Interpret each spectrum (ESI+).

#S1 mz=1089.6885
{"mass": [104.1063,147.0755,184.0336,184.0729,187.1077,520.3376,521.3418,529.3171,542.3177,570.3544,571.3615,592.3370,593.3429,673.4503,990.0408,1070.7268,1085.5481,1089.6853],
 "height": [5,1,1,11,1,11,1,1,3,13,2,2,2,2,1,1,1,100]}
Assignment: Low-mass fragments fit 147.0755 C5H11N2O3+, 104.1063 C5H14NO+. Often a marker: 104.1063 (choline); isomers are possible. Formula: undetermined. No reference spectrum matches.

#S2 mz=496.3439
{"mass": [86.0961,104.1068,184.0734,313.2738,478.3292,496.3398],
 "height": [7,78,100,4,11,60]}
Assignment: Low-mass fragments fit 104.1068 C5H14NO+, 86.0961 C5H12N+. Often a marker: 104.1068 (choline); isomers are possible. Ranked ion formulas (unconfirmed): C31H46NO4+ 0.31. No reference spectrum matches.

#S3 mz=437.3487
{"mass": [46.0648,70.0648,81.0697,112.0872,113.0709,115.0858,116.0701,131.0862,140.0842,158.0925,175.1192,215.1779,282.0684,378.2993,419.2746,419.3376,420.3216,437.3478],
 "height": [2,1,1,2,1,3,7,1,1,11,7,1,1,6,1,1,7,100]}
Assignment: Likely the lipid FA 18:2 amide of arginine (C24H44N4O3, [M+H]+).
Peak formulas, by exact mass: 46.0648 C2H8N+; 70.0648 C4H8N+; 81.0697 C6H9+; 112.0872 C5H10N3+; 113.0709 C5H9N2O+; 115.0858 C5H11N2O+; 116.0701 C5H10NO2+; 131.0862 C10H11+; 158.0925 C6H12N3O2+; 175.1192 C6H15N4O2+; 378.2993 C23H40NO3+ (loss of CH5N3); 419.3376 C24H43N4O2+ (loss of H2O); 420.3216 C24H42N3O3+ (loss of NH3); 437.3478 precursor

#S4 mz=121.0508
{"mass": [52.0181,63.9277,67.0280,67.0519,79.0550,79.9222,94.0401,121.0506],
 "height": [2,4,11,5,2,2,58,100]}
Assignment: Tentatively Purine, c1ncc2nc[nH]c2n1 (C5H4N4, [M+H]+). The call may need more than this one scan.
Ranked candidates for C5H4N4 [M+H]+: Purine, c1ncc2nc[nH]c2n1, p=59%; other, p=41%
Peak formulas, by exact mass: 52.0181 C3H2N+ (loss of C2H3N3); 94.0401 C4H4N3+ (loss of HCN); 121.0506 precursor

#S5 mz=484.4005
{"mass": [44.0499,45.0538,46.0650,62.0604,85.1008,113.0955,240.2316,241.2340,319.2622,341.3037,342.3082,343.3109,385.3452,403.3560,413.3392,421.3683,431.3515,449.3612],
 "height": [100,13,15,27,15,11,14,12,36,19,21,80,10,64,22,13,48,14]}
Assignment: Tentative composition C28H54NO5+.
Peak formulas, by exact mass: 85.1008 C6H13+; 113.0955 C7H13O+; 240.2316 C15H30NO+; 341.3037 C21H41O3+ (loss of C7H13NO2); 385.3452 C27H45O+ (loss of CH9NO4); 403.3560 C27H47O2+ (loss of CH7NO3); 413.3392 C28H45O2+ (loss of H9NO3); 421.3683 C27H49O3+ (loss of CH5NO2); 431.3515 C28H47O3+ (loss of 2 H2O + NH3); 449.3612 C28H49O4+ (loss of H2O + NH3)

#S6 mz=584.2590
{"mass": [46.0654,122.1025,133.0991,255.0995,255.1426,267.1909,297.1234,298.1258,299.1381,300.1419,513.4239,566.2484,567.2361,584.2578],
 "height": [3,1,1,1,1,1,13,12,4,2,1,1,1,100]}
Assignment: Low-mass fragments fit 46.0654 C2H8N+. Ranked ion formulas (unconfirmed): C30H38N3O9+ 0.46. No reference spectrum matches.

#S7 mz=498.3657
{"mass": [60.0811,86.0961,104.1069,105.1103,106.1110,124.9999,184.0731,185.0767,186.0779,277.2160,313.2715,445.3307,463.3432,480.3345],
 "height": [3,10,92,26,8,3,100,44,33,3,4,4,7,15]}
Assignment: Low-mass fragments fit 104.1069 C5H14NO+, 86.0961 C5H12N+. Often a marker: 104.1069 (choline); isomers are possible. Formula: undetermined. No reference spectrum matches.

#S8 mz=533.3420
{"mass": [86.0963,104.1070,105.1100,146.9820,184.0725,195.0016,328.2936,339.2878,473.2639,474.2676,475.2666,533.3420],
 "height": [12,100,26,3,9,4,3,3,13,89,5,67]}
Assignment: Precursor loses C3H9N to 474.2676. Low-mass fragments fit 104.1070 C5H14NO+, 86.0963 C5H12N+. Often a marker: 104.1070 (choline); isomers are possible. Formula: undetermined. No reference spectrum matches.

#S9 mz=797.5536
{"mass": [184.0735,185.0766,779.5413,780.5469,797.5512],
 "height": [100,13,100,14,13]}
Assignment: Likely the lipid PC 36:5;O (C44H78NO9P, [M+H]+). The selected precursor is its M+1 isotope peak.

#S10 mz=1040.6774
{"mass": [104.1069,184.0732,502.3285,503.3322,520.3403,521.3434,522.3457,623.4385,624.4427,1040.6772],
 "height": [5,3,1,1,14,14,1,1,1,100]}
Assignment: Tentative composition C52H101N2O14P2+. The selected precursor is its M+1 isotope peak.

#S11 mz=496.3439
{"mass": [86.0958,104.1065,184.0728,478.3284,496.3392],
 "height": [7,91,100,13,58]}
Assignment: Low-mass fragments fit 104.1065 C5H14NO+, 86.0958 C5H12N+. Often a marker: 104.1065 (choline); isomers are possible. Formula: undetermined. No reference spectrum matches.

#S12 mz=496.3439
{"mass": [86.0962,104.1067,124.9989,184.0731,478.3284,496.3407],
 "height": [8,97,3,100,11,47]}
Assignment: Low-mass fragments fit 104.1067 C5H14NO+, 86.0962 C5H12N+. Often a marker: 104.1067 (choline); isomers are possible. Ranked ion formulas (unconfirmed): C31H46NO4+ 0.23. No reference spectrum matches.

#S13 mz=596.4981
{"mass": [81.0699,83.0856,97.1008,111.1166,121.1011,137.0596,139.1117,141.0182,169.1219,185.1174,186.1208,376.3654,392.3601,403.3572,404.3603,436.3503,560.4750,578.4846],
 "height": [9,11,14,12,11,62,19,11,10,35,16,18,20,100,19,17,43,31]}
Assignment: Precursor loses H2O to 578.4846, 2 H2O to 560.4750. Low-mass fragments fit 139.1117 C9H15O+, 121.1011 C9H13+, 111.1166 C8H15+, 97.1008 C7H13+, 83.0856 C6H11+, 81.0699 C6H9+. Formula: undetermined. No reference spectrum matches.

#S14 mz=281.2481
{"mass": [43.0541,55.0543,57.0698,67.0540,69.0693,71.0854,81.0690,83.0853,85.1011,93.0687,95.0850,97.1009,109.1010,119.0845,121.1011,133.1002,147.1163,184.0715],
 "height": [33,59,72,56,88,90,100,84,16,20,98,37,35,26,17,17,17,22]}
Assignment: Low-mass fragments fit 121.1011 C9H13+, 109.1010 C8H13+, 97.1009 C7H13+, 95.0850 C7H11+, 85.1011 C6H13+, 83.0853 C6H11+, 71.0854 C5H11+, 69.0693 C5H9+, 67.0540 C5H7+, 57.0698 C4H9+, 55.0543 C4H7+, 43.0541 C3H7+. Formula: undetermined. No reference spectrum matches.

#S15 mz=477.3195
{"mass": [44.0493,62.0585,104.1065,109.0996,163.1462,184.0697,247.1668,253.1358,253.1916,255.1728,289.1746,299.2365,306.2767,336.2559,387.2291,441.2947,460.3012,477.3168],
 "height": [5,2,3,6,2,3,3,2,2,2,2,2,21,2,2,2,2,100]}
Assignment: Low-mass fragments fit 104.1065 C5H14NO+, 44.0493 C2H6N+. Often a marker: 104.1065 (choline); isomers are possible. Formula: undetermined. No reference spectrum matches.

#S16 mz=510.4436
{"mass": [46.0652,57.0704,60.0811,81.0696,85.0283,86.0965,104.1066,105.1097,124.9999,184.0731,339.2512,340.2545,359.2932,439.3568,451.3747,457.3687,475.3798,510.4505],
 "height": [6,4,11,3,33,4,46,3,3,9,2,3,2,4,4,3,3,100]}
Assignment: Low-mass fragments fit 104.1066 C5H14NO+, 86.0965 C5H12N+, 85.0283 C4H5O2+, 81.0696 C6H9+, 60.0811 C3H10N+, 57.0704 C4H9+, 46.0652 C2H8N+. Often a marker: 104.1066 (choline), 85.0283 (the acylcarnitine marker); isomers are possible. Ranked ion formulas (unconfirmed): C31H61NO2P+ 0.08. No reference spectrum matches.

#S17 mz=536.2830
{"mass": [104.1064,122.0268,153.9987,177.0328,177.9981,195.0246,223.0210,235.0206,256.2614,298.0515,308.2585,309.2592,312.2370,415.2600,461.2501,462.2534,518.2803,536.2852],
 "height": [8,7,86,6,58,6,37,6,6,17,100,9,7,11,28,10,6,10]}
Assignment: Precursor loses C2H5NO2 to 461.2501. Low-mass fragments fit 104.1064 C5H14NO+. Formula: undetermined. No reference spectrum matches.

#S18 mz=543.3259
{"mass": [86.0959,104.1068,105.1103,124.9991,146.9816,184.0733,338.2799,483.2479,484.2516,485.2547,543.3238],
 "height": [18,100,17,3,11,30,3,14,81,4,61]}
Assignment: Likely the lipid LPC 18:2 (C26H50NO7P, [M+Na]+). The selected precursor is its M+1 isotope peak.

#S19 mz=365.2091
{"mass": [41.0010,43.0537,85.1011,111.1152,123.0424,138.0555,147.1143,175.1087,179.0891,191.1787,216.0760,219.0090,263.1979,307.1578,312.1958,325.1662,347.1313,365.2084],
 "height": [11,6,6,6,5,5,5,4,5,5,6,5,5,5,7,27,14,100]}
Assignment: Low-mass fragments fit 138.0555 C7H8NO2+, 85.1011 C6H13+, 43.0537 C3H7+. Formula: undetermined. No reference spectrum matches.

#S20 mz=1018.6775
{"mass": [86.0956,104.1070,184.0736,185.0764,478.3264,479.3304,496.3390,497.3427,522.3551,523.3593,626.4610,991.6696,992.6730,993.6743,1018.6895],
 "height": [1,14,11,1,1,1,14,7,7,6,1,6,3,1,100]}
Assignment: Low-mass fragments fit 104.1070 C5H14NO+, 86.0956 C5H12N+. Often a marker: 104.1070 (choline); isomers are possible. Formula: undetermined. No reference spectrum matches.

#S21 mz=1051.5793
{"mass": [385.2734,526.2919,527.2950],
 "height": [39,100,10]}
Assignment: Tentative composition C54H89N2O14P2+. Much of the strong signal is not assigned to this ion.

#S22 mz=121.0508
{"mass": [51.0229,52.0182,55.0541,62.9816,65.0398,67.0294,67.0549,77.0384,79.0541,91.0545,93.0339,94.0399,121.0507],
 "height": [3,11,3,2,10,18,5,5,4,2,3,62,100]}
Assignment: Likely Purine, c1ncc2nc[nH]c2n1 (C5H4N4, [M+H]+).
Ranked candidates for C5H4N4 [M+H]+: Purine, c1ncc2nc[nH]c2n1, p=83%; other, p=17%
Peak formulas, by exact mass: 52.0182 C3H2N+ (loss of C2H3N3); 67.0294 C3H3N2+ (loss of C2H2N2); 94.0399 C4H4N3+ (loss of HCN); 121.0507 precursor

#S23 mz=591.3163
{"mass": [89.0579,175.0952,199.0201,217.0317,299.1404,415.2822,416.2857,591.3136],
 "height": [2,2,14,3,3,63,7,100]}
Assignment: Precursor loses C6H8O6 to 415.2822. Formula: undetermined. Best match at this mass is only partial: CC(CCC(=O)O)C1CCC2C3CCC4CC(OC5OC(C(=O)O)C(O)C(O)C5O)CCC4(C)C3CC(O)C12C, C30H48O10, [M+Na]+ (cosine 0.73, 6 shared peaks).

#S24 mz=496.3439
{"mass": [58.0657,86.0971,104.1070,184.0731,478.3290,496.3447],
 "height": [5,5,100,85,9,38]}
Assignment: Low-mass fragments fit 104.1070 C5H14NO+, 86.0971 C5H12N+. Often a marker: 104.1070 (choline); isomers are possible. Ranked ion formulas (unconfirmed): C31H46NO4+ 0.40. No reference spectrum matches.

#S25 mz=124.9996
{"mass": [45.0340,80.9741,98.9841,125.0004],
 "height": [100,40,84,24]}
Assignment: C2H6O4P+; most likely C2H5O4P as [M+H]+. No structure assigned.
Ranked candidates: O=P1(O)OCCO1 as [M+H]+, p=39%; 2-Hydroxyethyl phosphate, O=P(O)(O)OCCO as [M+H-H2O]+, p=8%; other, p=53%
Peak formulas, by exact mass: 45.0340 C2H5O+ (loss of HPO3); 80.9741 H2O3P+ (loss of C2H4O); 98.9841 H4O4P+ (loss of C2H2); 125.0004 precursor

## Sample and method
Sample origin: Homo sapiens
Acquired on: 6545 Q-TOF LC/MS
Dose: 30 uL injection
Dataset: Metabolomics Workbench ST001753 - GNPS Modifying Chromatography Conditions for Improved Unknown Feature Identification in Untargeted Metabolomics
